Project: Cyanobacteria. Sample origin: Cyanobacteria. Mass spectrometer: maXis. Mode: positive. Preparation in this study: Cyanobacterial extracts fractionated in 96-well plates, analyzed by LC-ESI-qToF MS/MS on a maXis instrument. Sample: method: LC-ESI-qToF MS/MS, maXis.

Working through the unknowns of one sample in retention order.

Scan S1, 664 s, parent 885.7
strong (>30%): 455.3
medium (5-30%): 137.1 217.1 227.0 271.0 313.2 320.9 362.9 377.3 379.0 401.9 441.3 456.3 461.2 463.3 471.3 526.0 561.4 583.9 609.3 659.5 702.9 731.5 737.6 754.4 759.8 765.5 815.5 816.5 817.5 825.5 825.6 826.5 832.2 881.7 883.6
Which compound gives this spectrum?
Best ion formula, uncertain: C46H94NO14+. What was isolated is the M+1 isotope of that ion.

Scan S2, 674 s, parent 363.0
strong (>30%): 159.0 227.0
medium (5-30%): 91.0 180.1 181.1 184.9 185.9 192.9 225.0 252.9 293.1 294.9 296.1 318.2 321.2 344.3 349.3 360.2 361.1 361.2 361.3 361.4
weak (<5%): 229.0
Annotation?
Likely inorganic or metal-containing ion.

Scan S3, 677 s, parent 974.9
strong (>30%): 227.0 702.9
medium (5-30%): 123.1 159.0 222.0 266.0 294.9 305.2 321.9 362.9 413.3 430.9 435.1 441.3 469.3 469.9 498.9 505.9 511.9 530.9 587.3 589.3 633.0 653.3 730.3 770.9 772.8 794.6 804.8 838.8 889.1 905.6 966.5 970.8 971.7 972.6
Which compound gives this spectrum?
Best ion formula, uncertain: C63H124NO5+.
